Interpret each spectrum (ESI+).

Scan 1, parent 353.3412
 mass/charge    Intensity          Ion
     69.0697        0.573      C5H9+
     97.0636        0.389     C6H9O+
    109.1012        0.936     C8H13+
    111.1166        0.735     C8H15+
    123.0806        0.562    C8H11O+
    123.1165        1.000     C9H15+
    127.1134        0.448
    133.8623        0.483
    221.1879        0.469
Identity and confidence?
Tentative composition C23H45O2+. Estimated probability 0.81. The spectrum may be mixed. Eluted at 258 s. CE 30.

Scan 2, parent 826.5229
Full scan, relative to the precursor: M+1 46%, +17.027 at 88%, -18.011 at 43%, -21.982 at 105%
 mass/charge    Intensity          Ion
    124.9999        0.015
    146.9819        0.013
    184.0732        1.000 C5H15NO4P+
    185.0774        0.045
    269.8590        0.011
    339.9051        0.013
    643.4401        0.028
    826.5282        0.036 C44H77NO11P+ (precursor)
Which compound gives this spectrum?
Tentative composition C44H77NO11P+. Estimated probability 0.57. Eluted at 257 s. CE 30.

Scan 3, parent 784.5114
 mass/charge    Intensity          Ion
     84.0808        0.026
     86.0961        0.025
    123.1167        0.050     C9H15+
    184.0523        0.045
    184.0732        1.000 C5H15NO4P+
    185.0765        0.038
    202.1073        0.052  C9H16NO4+
    216.1231        0.098 C10H18NO4+
    217.1257        0.046
    285.1844        0.035
    286.1846        0.028
    557.8480        0.017
    602.6561        0.016
    676.4379        0.027
Best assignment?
Tentative composition C42H75NO10P+. Estimated probability 0.74. The spectrum may be mixed. Eluted at 257 s. CE 30.

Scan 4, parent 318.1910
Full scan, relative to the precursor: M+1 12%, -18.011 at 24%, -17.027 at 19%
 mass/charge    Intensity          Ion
     83.9433        0.292
     97.0649        1.000     C6H9O+
     99.0441        0.607    C5H7O2+
    101.0595        0.516    C5H9O2+
    113.0592        0.355    C6H9O2+
    115.0758        0.561   C6H11O2+
    141.0902        0.272   C8H13O2+
    157.0864        0.331   C8H13O3+
    225.2562        0.256
Annotation?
C15H28NO6+; most likely C15H24O6 as [M+NH4]+. No structure assigned. Estimated probability 0.89. Eluted at 258 s. CE 30.

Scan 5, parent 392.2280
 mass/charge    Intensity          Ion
     88.1118        0.459    C5H14N+
     97.0647        0.497     C6H9O+
     99.0443        0.305    C5H7O2+
    101.0589        0.270    C5H9O2+
    109.0645        0.306     C7H9O+
    113.0592        0.364    C6H9O2+
    123.1166        0.265     C9H15+
    132.9685        0.221
    149.0234        1.000    C8H5O3+
    150.0267        0.585
    248.0537        0.246
Identity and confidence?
Tentative composition C18H34NO8+. Another ion of the same compound would help confirm this. Estimated probability 0.68. The spectrum may be mixed. Eluted at 260 s. CE 30.

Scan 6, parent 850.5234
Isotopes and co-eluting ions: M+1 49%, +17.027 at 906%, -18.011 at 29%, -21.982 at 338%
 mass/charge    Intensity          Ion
    184.0731        1.000 C5H15NO4P+
    185.0769        0.056
    305.0898        0.015
    624.7120        0.016
    667.4532        0.110 C34H68O10P+
    791.4485        0.038
    850.5258        0.061 C46H77NO11P+ (precursor)
Annotation?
Tentative composition C46H77NO11P+. Estimated probability 0.82. Eluted at 257 s. CE 30.

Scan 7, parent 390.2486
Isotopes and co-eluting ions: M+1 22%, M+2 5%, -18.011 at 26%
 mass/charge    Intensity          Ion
     65.8920        0.536
     88.1120        0.745    C5H14N+
    149.0235        1.000    C8H5O3+
    386.0352        0.552
What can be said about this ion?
Tentative composition C19H36NO7+. This scan alone may not settle the call. Estimated probability 0.77. Eluted at 256 s. CE 30.

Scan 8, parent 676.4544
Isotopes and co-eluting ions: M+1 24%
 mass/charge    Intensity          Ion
     88.1125        0.024
    184.0525        0.058
    184.0732        1.000 C5H15NO4P+
    324.3279        0.031
    343.0751        0.025
    381.3988        0.023
    465.3747        0.027
    622.6593        0.023
What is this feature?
Probably PS 29:0, C35H68NO10P, as [M+H-H2O]+. Estimated probability 0.75. Eluted at 258 s. CE 30.

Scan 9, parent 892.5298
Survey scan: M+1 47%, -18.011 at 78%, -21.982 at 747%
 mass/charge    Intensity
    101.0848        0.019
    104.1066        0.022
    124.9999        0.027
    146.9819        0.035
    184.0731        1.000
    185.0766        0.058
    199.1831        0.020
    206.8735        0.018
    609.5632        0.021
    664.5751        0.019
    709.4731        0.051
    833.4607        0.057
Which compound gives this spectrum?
Tentative composition C46H80NNaO12P+. Another ion of the same compound would help confirm this. Estimated probability 0.81. Eluted at 259 s. CE 30.

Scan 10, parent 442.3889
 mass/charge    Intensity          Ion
     85.0282        0.798    C4H5O2+
     88.1113        0.384    C5H14N+
    177.1313        0.226
    185.0504        0.247
    190.9278        0.262
    442.3901        1.000 C26H52NO4+ (precursor)
What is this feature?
Tentative composition C26H52NO4+. Estimated probability 0.85. The spectrum may be mixed. Eluted at 257 s. CE 30.

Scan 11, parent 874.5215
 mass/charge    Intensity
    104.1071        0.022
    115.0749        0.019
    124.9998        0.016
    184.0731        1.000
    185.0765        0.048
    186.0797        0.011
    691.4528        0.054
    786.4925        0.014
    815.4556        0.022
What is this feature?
Tentative composition C46H78NNaO11P+. Another ion of the same compound would help confirm this. Estimated probability 0.70. The spectrum may be mixed. Eluted at 257 s. CE 30.

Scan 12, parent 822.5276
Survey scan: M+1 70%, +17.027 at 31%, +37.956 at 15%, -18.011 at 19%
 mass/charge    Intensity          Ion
     86.0965        0.036
    104.1072        0.013
    125.0003        0.015
    184.0732        1.000 C5H15NO4P+
    185.0775        0.034
    638.4480        0.011
    639.4524        0.031
    822.5256        0.013 C45H77NO10P+ (precursor)
Which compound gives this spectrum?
Tentative composition C45H77NO10P+. Eluted at 257 s. CE 30.

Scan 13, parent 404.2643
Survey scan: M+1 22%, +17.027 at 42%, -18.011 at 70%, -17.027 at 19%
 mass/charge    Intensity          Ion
     59.0605        0.580
     61.9299        0.537
     88.1121        1.000    C5H14N+
     97.0647        0.501     C6H9O+
Which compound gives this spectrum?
Tentative composition C20H38NO7+. This scan alone may not settle the call. Estimated probability 0.88. Eluted at 260 s. CE 30.

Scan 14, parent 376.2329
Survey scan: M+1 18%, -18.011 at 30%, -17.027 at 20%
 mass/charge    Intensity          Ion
     59.0604        0.624
     88.1119        1.000    C5H14N+
     97.0654        0.633     C6H9O+
     99.0438        0.468    C5H7O2+
    109.0646        0.625     C7H9O+
    113.0598        0.773    C6H9O2+
    159.8139        0.495
    191.7892        0.484
    209.2076        0.522
What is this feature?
Tentative composition C18H34NO7+. This scan alone may not settle the call. Estimated probability 0.84. Eluted at 258 s. CE 30.

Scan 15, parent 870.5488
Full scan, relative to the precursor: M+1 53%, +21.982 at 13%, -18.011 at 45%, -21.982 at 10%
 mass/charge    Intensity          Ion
    104.1067        0.013
    124.9996        0.023
    184.0733        1.000 C5H15NO4P+
    185.0764        0.020
    870.5498        0.015 C46H81NO12P+ (precursor)
Identity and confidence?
Tentative composition C46H81NO12P+. Estimated probability 0.82. Eluted at 260 s. CE 30.
Structure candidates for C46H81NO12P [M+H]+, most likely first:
- CCCCCC(O)C=CC1C(=O)CC(O)C1CCCCCCC(=O)OCC(COP(=O)(O)OCC[N+](C)(C)C)OC(=O)CCCCCCCCc1oc(CCC)c(C)c1C, p=0.06
- CCCCCC(O)C=CC1C(=O)CC(O)C1CCCCCCC(=O)OC(COC(=O)CCCCCCCCc1oc(CCC)c(C)c1C)COP(=O)(O)OCC[N+](C)(C)C, p=0.06
- something else, p=0.88

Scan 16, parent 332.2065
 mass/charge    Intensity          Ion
     88.1117        1.000    C5H14N+
    101.0593        0.658    C5H9O2+
    126.9826        0.763
    169.0853        0.827   C9H13O3+
    176.9699        0.707
What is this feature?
Tentative composition C16H30NO6+. This scan alone may not settle the call. Estimated probability 0.88. The spectrum may be mixed. Eluted at 257 s. CE 30.

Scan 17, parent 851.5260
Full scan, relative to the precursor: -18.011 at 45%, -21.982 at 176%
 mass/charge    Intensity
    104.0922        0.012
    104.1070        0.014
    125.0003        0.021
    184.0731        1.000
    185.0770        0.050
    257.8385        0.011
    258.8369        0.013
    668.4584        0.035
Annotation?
Tentative composition C46H77NO11P+. What was isolated is the M+1 isotope of that ion. Estimated probability 0.81. Eluted at 256 s. CE 30.

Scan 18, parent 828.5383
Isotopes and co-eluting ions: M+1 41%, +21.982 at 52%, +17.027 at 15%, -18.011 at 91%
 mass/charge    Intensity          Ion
    104.1068        0.014
    184.0732        1.000 C5H15NO4P+
    185.0761        0.023
    339.2892        0.013
    828.5339        0.043 C44H79NO11P+ (precursor)
Best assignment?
Tentatively CCCCCC=CCC1C(=CC2OC2CCCC(=O)OC(COC(=O)CCCCCCCCCCCCCCC)COP(=O)([O-])OCC[N+](C)(C)C)C(=O)CC1O or a related isomer (C44H78NO11P, [M+H]+). Estimated probability 0.50. Eluted at 255 s. CE 30.
Structure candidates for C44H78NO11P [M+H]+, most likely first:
- CCCCCC=CCC1C(=CC2OC2CCCC(=O)OC(COC(=O)CCCCCCCCCCCCCCC)COP(=O)([O-])OCC[N+](C)(C)C)C(=O)CC1O, p=0.41
- CCCCCCC=CCCCCCCCC(=O)OCC(COP(=O)([O-])OCC[N+](C)(C)C)OC(=O)CCCC=CCC1C(=O)CC(O)C1C=CC(O)CCCCC, p=0.03
- something else, p=0.56

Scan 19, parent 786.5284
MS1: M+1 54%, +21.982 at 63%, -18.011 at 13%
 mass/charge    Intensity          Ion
     86.0963        0.026
    104.1069        0.020
    124.9993        0.024
    184.0732        1.000 C5H15NO4P+
    185.0766        0.025
    531.9446        0.013
What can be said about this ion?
Tentative composition C42H77NO10P+. Estimated probability 0.79. Eluted at 259 s. CE 30.

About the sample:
Source: Caenorhabditis elegans
Instrument: Thermo Orbitrap ID-X Tribrid
Run details: medium: NGM plates with OP50, 51 mM NaCl; method: positive mode lipidomics, C18; genotype: osm-8(dr170) ptr-23(dr180) double mutant; material: whole worms (day 1 adults); time: day 1 adult; chromatography: Reversed phase; Thermo Accucore Vanquish C18+ UHPLC (100 x 2.1mm, 1.5um)
Title: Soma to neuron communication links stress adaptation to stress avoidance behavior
